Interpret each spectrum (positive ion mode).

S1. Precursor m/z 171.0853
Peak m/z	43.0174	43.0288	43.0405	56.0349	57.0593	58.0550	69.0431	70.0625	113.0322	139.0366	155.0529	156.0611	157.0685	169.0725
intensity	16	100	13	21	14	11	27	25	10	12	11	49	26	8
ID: Ion formula C6H11N4O2+; adduct and structure open. This scan alone may not settle the call. Retention time: 3.0 min. CE 20.
Fragment ions: m/z 113.0322 C4H5N2O2+ loss of C2H6N2 | m/z 69.0431 C3H5N2+ loss of C3H6N2O2 | m/z 43.0174 C2H3O+ loss of C4H8N4O

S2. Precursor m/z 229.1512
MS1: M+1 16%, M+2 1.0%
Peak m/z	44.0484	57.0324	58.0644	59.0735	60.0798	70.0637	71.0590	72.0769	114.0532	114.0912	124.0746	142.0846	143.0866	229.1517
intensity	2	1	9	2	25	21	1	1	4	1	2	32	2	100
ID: Ion formula probably C11H21N2O3+. Retention time: 3.0 min. CE 20.
Fragment ions: m/z 229.1517 C11H21N2O3+ precursor | m/z 142.0846 C7H12NO2+ loss of C4H9NO | m/z 124.0746 C7H10NO+ loss of C4H11NO2 | m/z 114.0532 C5H8NO2+ loss of C6H13NO | m/z 71.0590 C3H7N2+ loss of C8H14O3 | m/z 70.0637 C4H8N+ loss of C7H13NO3 | m/z 60.0798 C3H10N+ loss of C8H11NO3 | m/z 58.0644 C3H8N+ loss of C8H13NO3 | m/z 44.0484 C2H6N+ loss of C9H15NO3

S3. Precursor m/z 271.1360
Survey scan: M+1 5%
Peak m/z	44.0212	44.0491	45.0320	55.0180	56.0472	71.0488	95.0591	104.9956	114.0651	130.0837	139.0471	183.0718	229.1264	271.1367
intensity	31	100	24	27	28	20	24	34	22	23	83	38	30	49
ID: Ion formula probably C11H19N4O4+. This scan alone may not settle the call. Retention time: 3.0 min. CE 20.
Fragment ions: m/z 271.1367 C11H19N4O4+ precursor | m/z 229.1264 C9H17N4O3+ loss of C2H2O | m/z 114.0651 C4H8N3O+ loss of C7H11NO3 | m/z 95.0591 C5H7N2+ loss of C6H12N2O4 | m/z 71.0488 C4H7O+ | m/z 55.0180 C3H3O+ | m/z 44.0491 C2H6N+

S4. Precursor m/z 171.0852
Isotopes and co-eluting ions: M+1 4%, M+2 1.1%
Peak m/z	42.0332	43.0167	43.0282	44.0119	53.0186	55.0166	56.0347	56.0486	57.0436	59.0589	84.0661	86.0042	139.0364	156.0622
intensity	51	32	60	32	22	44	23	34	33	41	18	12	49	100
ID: Ion formula C6H11N4O2+; adduct and structure open. This scan alone may not settle the call. Retention time: 3.0 min. CE 20.
Fragment ions: m/z 59.0589 C2H7N2+ loss of C4H4N2O2 | m/z 57.0436 C2H5N2+ loss of C4H6N2O2 | m/z 56.0486 C3H6N+ loss of C3H5N3O2 | m/z 55.0166 C3H3O+ loss of C3H8N4O | m/z 44.0119 CH2NO+ loss of C5H9N3O | m/z 43.0167 C2H3O+ loss of C4H8N4O | m/z 42.0332 C2H4N+ loss of C4H7N3O2

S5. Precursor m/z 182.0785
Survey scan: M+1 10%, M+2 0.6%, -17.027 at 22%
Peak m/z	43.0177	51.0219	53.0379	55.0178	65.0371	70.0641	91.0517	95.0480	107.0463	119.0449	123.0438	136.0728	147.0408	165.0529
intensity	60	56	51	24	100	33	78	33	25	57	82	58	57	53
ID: C9H12NO3+; most likely C9H11NO3 as [M+H]+. No structure assigned. Likely class: Carboxylic acids and derivatives. This scan alone may not settle the call. Retention time: 3.0 min. CE 20.
Ranked candidates for C9H11NO3 [M+H]+: 33% Tyrosine, NC(Cc1ccc(O)cc1)C(=O)O | 67% other
Fragment ions: m/z 165.0529 C9H9O3+ loss of NH3 | m/z 123.0438 C7H7O2+ loss of C2H5NO | m/z 95.0480 C6H7O+ loss of C3H5NO2 | m/z 70.0641 C4H8N+ loss of C5H4O3 | m/z 65.0371 C5H5+ loss of C4H7NO3 | m/z 55.0178 C3H3O+ loss of C6H9NO2 | m/z 53.0379 C4H5+ loss of C5H7NO3 | m/z 51.0219 C4H3+ loss of C5H9NO3 | m/z 43.0177 C2H3O+ loss of C7H9NO2

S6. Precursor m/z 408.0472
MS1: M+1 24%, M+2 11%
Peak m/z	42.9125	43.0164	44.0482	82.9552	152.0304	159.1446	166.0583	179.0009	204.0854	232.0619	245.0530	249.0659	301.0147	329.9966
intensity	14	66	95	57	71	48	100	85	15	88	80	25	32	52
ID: Low-mass fragments fit 44.0482 C2H6N+, 43.0164 C2H3O+. Retention time: 3.0 min. CE 20.

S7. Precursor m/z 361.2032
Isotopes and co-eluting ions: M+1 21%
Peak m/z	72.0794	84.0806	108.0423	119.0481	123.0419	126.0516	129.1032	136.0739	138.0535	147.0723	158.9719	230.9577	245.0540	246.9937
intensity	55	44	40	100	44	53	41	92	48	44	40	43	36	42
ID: Low-mass fragments fit 129.1032 C6H13N2O+, 84.0806 C5H10N+, 72.0794 C4H10N+. Often a marker: 84.0806 (lysine or pipecolate immonium); isomers are possible. Retention time: 3.0 min. CE 20.

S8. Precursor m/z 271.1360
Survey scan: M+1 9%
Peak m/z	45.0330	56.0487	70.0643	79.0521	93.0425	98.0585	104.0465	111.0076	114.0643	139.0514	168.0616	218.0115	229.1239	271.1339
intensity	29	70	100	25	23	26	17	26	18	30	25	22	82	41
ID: Ion formula probably C11H19N4O4+. This scan alone may not settle the call. Retention time: 3.0 min. CE 20.
Fragment ions: m/z 139.0514 C6H7N2O2+ loss of C5H12N2O2 | m/z 114.0643 C4H8N3O+ loss of C7H11NO3 | m/z 111.0076 C5H3O3+ loss of C6H16N4O | m/z 98.0585 C5H8NO+ loss of C6H11N3O3 | m/z 93.0425 C5H5N2+ loss of C6H14N2O4 | m/z 79.0521 C6H7+ loss of C5H12N4O4 | m/z 70.0643 C4H8N+ | m/z 56.0487 C3H6N+ | m/z 45.0330 C2H5O+

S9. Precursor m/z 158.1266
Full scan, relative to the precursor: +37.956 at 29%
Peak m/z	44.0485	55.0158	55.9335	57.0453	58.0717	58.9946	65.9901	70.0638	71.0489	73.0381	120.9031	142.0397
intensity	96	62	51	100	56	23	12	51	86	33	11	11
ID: Ion formula probably C7H16N3O+. This scan alone may not settle the call. Retention time: 3.0 min. CE 20.
Fragment ions: m/z 73.0381 C2H5N2O+ loss of C5H11N | m/z 71.0489 C4H7O+ loss of C3H9N3 | m/z 70.0638 C4H8N+ loss of C3H8N2O | m/z 57.0453 C2H5N2+ loss of C5H11NO | m/z 44.0485 C2H6N+ loss of C5H10N2O

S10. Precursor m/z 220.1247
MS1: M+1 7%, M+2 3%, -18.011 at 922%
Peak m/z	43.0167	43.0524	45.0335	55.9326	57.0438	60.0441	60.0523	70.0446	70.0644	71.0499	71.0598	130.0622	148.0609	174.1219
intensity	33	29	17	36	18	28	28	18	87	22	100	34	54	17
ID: Low-mass fragments fit 43.0524 C3H7+. Retention time: 3.0 min. CE 20.

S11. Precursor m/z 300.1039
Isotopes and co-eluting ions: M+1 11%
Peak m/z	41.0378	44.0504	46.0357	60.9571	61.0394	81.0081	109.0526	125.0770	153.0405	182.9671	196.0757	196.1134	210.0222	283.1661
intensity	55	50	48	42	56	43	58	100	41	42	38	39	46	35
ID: Ion formula probably C13H18NO7+. This scan alone may not settle the call. Much of the strong signal is not assigned to this ion. Retention time: 3.0 min. CE 20.

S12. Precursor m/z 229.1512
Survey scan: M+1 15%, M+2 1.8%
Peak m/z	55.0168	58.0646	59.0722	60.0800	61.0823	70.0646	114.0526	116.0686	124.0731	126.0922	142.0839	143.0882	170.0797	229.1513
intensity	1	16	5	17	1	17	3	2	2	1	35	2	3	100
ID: [M]+ of C11H21N2O3; best candidate, uncertain: Tmap, CC(C(=O)N1CCCC1C(=O)[O-])[N+](C)(C)C. Likely class: Carboxylic acids and derivatives. Retention time: 3.0 min. CE 20.
Ranked candidates for C11H20N2O3 [M]+: 69% Tmap, CC(C(=O)N1CCCC1C(=O)[O-])[N+](C)(C)C | 31% other
Fragment ions: m/z 229.1513 C11H21N2O3+ precursor | m/z 170.0797 C8H12NO3+ loss of C3H9N | m/z 142.0839 C7H12NO2+ loss of C4H9NO | m/z 116.0686 C5H10NO2+ loss of C6H11NO | m/z 114.0526 C5H8NO2+ loss of C6H13NO | m/z 70.0646 C4H8N+ loss of C7H13NO3 | m/z 60.0800 C3H10N+ loss of C8H11NO3 | m/z 58.0646 C3H8N+ loss of C8H13NO3

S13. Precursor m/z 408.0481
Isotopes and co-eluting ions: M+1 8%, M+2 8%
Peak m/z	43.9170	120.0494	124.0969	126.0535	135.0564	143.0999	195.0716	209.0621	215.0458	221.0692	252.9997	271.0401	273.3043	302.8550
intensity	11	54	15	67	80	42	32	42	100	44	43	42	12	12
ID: No confident match or formula. Retention time: 3.0 min. CE 20.

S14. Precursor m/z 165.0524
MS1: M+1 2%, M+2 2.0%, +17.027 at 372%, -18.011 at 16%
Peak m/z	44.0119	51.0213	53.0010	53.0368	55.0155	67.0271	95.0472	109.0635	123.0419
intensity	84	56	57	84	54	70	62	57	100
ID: Ion formula C9H9O3+; adduct and structure open. This scan alone may not settle the call. Retention time: 3.0 min. CE 20.
Fragment ions: m/z 123.0419 C7H7O2+ loss of C2H2O | m/z 109.0635 C7H9O+ loss of C2O2 | m/z 95.0472 C6H7O+ loss of C3H2O2 | m/z 53.0368 C4H5+ loss of C5H4O3 | m/z 53.0010 C3HO+ loss of C6H8O2 | m/z 51.0213 C4H3+ loss of C5H6O3

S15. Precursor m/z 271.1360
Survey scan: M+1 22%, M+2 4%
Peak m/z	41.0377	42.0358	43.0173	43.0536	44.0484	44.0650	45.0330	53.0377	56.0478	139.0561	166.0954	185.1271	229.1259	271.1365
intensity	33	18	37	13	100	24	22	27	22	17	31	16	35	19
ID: Ion formula probably C11H19N4O4+. This scan alone may not settle the call. Retention time: 3.0 min. CE 20.
Fragment ions: m/z 271.1365 C11H19N4O4+ precursor | m/z 229.1259 C9H17N4O3+ loss of C2H2O | m/z 185.1271 C9H17N2O2+ loss of C2H2N2O2 | m/z 166.0954 C8H12N3O+ loss of C3H7NO3 | m/z 56.0478 C3H6N+ | m/z 53.0377 C4H5+ | m/z 45.0330 C2H5O+ | m/z 44.0484 C2H6N+ | m/z 43.0536 C3H7+ | m/z 43.0173 C2H3O+ | m/z 41.0377 C3H5+

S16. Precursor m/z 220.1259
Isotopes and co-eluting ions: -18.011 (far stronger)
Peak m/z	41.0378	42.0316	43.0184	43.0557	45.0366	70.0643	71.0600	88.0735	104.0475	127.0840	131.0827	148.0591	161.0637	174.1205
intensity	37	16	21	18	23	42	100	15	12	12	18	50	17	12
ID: Mass differences fit CH2O2 to 174.1205. Formula candidates: C8H18N3O4+ 0.58. If right, neutral C8H17N3O4, [M+H]+. Under C8H18N3O4+: peaks explained: 148.0591 C5H10NO4+, 131.0827 C5H11N2O2+, 127.0840 C6H11N2O+, 104.0475 C7H6N+, 88.0735 C4H10NO+, 71.0600 C3H7N2+, 70.0643 C4H8N+, 43.0557 C3H7+, 43.0184 C2H3O+, 41.0378 C3H5+. Retention time: 3.0 min. CE 20.

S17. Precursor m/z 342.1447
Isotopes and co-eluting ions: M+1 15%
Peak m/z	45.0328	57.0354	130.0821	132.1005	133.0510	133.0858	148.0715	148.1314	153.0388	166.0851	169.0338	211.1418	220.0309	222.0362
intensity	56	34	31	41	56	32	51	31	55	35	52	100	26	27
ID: Low-mass fragments fit 148.1314 C7H18NO2+, 45.0328 C2H5O+. Retention time: 3.0 min. CE 20.

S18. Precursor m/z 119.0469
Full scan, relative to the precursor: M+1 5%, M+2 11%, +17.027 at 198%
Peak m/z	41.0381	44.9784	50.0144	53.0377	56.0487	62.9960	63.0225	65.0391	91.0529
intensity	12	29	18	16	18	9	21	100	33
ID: Ion formula probably C8H7O+. Retention time: 3.0 min. CE 20.
Ranked candidates: 11% Phenylacetic acid, O=C(O)Cc1ccccc1 as [M+H-H2O]+ | 7% Benzofuran, c1ccc2occc2c1 as [M+H]+ | 82% other
Fragment ions: m/z 91.0529 C7H7+ loss of CO | m/z 65.0391 C5H5+ loss of C3H2O | m/z 63.0225 C5H3+ loss of C3H4O | m/z 53.0377 C4H5+ loss of C4H2O

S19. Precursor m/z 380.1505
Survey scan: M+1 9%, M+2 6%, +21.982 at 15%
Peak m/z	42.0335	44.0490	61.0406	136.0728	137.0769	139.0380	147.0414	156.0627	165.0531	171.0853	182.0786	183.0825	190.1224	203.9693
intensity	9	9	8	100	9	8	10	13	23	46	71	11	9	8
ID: Low-mass fragments fit 44.0490 C2H6N+, 42.0335 C2H4N+. Retention time: 3.0 min. CE 20.

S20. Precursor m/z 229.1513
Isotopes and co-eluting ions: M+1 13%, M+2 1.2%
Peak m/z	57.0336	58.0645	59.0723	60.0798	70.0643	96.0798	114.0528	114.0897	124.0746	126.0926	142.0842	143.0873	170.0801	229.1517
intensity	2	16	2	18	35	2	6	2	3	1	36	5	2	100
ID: Ion formula probably C11H21N2O3+. Retention time: 3.0 min. CE 20.
Fragment ions: m/z 229.1517 C11H21N2O3+ precursor | m/z 170.0801 C8H12NO3+ loss of C3H9N | m/z 142.0842 C7H12NO2+ loss of C4H9NO | m/z 124.0746 C7H10NO+ loss of C4H11NO2 | m/z 114.0897 C6H12NO+ loss of C5H9NO2 | m/z 114.0528 C5H8NO2+ loss of C6H13NO | m/z 96.0798 C6H10N+ loss of C5H11NO3 | m/z 70.0643 C4H8N+ loss of C7H13NO3 | m/z 60.0798 C3H10N+ loss of C8H11NO3 | m/z 58.0645 C3H8N+ loss of C8H13NO3 | m/z 57.0336 C3H5O+ loss of C8H16N2O2

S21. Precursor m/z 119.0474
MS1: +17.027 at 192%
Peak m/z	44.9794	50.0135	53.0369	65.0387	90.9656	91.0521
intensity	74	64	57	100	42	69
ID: Ion formula probably C8H7O+. Retention time: 3.0 min. CE 20.
Ranked candidates: 11% Phenylacetic acid, O=C(O)Cc1ccccc1 as [M+H-H2O]+ | 7% Benzofuran, c1ccc2occc2c1 as [M+H]+ | 82% other
Fragment ions: m/z 91.0521 C7H7+ loss of CO | m/z 65.0387 C5H5+ loss of C3H2O | m/z 53.0369 C4H5+ loss of C4H2O

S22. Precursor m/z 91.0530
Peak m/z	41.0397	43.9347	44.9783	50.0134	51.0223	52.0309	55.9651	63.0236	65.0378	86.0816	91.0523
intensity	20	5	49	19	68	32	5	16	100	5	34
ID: Ion formula C7H7+; adduct and structure open. This scan alone may not settle the call. Retention time: 3.0 min. CE 20.
Fragment ions: m/z 91.0523 C7H7+ precursor | m/z 65.0378 C5H5+ loss of C2H2 | m/z 63.0236 C5H3+ loss of C2H4 | m/z 51.0223 C4H3+ loss of C3H4 | m/z 41.0397 C3H5+ loss of C4H2

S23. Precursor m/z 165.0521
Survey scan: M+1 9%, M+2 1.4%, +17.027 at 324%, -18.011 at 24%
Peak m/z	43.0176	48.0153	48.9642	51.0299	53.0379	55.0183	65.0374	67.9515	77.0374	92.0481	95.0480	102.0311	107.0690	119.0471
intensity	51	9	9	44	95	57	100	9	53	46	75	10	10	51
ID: Ion formula probably C9H9O3+. Retention time: 3.0 min. CE 20.
Fragment ions: m/z 119.0471 C8H7O+ loss of CH2O2 | m/z 95.0480 C6H7O+ loss of C3H2O2 | m/z 77.0374 C6H5+ loss of C3H4O3 | m/z 65.0374 C5H5+ loss of C4H4O3 | m/z 55.0183 C3H3O+ loss of C6H6O2 | m/z 53.0379 C4H5+ loss of C5H4O3 | m/z 43.0176 C2H3O+ loss of C7H6O2

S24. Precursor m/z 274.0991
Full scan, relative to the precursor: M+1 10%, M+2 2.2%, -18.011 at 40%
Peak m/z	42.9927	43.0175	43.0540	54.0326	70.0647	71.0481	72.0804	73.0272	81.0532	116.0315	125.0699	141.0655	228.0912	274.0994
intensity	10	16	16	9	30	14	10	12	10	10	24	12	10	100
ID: Low-mass fragments fit 73.0272 C3H5O2+, 72.0804 C4H10N+, 70.0647 C4H8N+, 54.0326 C3H4N+, 43.0540 C3H7+, 43.0175 C2H3O+. Often a marker: 70.0647 (proline immonium); isomers are possible. Retention time: 3.0 min. CE 20.

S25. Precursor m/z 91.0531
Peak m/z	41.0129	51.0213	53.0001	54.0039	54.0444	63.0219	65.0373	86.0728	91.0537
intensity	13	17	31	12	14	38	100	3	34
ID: Ion formula C7H7+; adduct and structure open. This scan alone may not settle the call. Retention time: 3.0 min. CE 20.
Fragment ions: m/z 91.0537 C7H7+ precursor | m/z 65.0373 C5H5+ loss of C2H2 | m/z 63.0219 C5H3+ loss of C2H4 | m/z 51.0213 C4H3+ loss of C3H4

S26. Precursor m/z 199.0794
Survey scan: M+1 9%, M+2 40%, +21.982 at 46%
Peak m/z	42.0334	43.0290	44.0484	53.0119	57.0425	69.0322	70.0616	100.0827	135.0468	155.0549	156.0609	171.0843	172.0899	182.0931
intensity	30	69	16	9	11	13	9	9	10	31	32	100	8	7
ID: C7H11N4O3+; most likely C7H10N4O3 as [M+H]+. No structure assigned. Retention time: 3.0 min. CE 20.
Ranked candidates for C7H10N4O3 [M+H]+: 10% N-(2-amino-4,6-dimethoxypyrimidin-5-yl)formamide, COc1nc(N)nc(OC)c1NC=O | 3% 6-Amino-5-(N-methylformylamino)-1-methyluracil, CN(C=O)c1c(N)n(C)c(=O)[nH]c1=O | 87% other
Fragment ions: m/z 155.0549 C5H7N4O2+ loss of C2H4O | m/z 69.0322 C4H5O+ loss of C3H6N4O2 | m/z 57.0425 C2H5N2+ loss of C5H6N2O3 | m/z 53.0119 C2HN2+ loss of C5H10N2O3 | m/z 44.0484 C2H6N+ loss of C5H5N3O3 | m/z 42.0334 C2H4N+ loss of C5H7N3O3

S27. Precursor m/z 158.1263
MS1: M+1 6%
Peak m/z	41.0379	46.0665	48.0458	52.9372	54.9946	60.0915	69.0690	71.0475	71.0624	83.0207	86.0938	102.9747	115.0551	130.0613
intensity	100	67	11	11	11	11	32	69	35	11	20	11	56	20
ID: Ion formula C7H16N3O+; adduct and structure open. This scan alone may not settle the call. Retention time: 3.0 min. CE 20.
Fragment ions: m/z 69.0690 C5H9+ loss of C2H7N3O | m/z 48.0458 CH6NO+ loss of C6H10N2 | m/z 46.0665 C2H8N+ loss of C5H8N2O | m/z 41.0379 C3H5+ loss of C4H11N3O

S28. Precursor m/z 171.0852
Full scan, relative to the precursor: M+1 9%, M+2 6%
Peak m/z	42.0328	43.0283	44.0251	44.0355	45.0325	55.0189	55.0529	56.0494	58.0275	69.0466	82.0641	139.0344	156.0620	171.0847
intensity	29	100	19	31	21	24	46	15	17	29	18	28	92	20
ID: Ion formula C6H11N4O2+; adduct and structure open. This scan alone may not settle the call. Retention time: 3.0 min. CE 20.
Fragment ions: m/z 82.0641 C5H8N+ loss of CH3N3O2 | m/z 58.0275 C2H4NO+ loss of C4H7N3O | m/z 56.0494 C3H6N+ loss of C3H5N3O2 | m/z 55.0529 C4H7+ loss of C2H4N4O2 | m/z 55.0189 C3H3O+ loss of C3H8N4O | m/z 42.0328 C2H4N+ loss of C4H7N3O2

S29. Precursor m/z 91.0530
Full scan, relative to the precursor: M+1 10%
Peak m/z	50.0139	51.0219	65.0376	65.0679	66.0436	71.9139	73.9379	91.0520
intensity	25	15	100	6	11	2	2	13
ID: Ion formula C7H7+; adduct and structure open. This scan alone may not settle the call. Retention time: 3.0 min. CE 20.
Fragment ions: m/z 91.0520 C7H7+ precursor | m/z 65.0376 C5H5+ loss of C2H2 | m/z 51.0219 C4H3+ loss of C3H4

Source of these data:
Sample origin: Homo sapiens
Mass spectrometer: Bruker TIMS tof MS
Sample: material: urine; extract: untreated raw urine; sample source: Urine; factor: Metabolite peak Area; chromatography: Reversed phase; Bruker Intensity Solo 1.8 C18-2 (2.1 × 100 mm 1.8 μm 90 Å)
Project: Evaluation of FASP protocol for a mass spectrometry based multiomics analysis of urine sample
